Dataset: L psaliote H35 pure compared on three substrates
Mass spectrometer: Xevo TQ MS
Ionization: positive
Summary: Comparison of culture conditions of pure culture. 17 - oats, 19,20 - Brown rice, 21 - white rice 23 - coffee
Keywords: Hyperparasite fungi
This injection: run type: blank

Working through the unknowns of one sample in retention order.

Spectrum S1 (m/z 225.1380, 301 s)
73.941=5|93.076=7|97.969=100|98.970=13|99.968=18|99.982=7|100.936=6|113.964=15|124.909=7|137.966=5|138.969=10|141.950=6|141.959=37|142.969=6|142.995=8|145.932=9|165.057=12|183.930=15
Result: Reads as inorganic or metal-containing ion. Confidence 0.80.

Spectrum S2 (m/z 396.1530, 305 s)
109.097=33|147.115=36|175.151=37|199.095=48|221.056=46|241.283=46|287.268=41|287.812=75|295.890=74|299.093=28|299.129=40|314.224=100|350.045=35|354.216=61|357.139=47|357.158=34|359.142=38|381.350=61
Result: Unassigned.

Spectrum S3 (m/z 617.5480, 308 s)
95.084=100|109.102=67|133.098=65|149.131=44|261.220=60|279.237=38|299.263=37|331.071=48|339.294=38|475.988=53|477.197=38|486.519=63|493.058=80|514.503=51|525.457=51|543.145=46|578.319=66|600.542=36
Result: Unknown.

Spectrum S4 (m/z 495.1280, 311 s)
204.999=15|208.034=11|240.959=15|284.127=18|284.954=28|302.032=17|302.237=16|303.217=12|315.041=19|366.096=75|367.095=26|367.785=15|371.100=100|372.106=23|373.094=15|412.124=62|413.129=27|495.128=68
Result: Candidate ion formulas, none certain: C16H30N2NaO10P2+ 0.58. If right, neutral C16H30N2O10P2, [M+Na]+. If C16H30N2NaO10P2+: main product ions: 302.032 C9H15NNaO5P2+, 284.954 C4H8NaO9P2+, 208.034 C4H12NNaO5P+.

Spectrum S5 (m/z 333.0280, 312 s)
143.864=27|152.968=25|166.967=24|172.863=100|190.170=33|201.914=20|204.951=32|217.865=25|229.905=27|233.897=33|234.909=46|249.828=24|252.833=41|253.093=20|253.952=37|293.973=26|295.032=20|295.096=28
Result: Reads as inorganic or metal-containing ion. Confidence 0.65.

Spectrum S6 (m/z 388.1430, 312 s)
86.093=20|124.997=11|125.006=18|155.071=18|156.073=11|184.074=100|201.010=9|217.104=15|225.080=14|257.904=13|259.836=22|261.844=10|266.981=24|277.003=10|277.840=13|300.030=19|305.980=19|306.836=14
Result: Candidate ion formulas, none certain: C17H26NO7S+ 0.13.

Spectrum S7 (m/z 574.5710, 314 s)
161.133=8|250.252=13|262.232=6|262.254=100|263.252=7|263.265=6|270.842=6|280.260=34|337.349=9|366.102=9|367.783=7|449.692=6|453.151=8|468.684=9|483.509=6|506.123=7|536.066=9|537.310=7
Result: Unassigned.

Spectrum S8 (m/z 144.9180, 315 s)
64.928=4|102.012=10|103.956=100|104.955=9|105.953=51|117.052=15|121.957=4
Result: Reads as inorganic or metal-containing ion. Confidence 0.80.
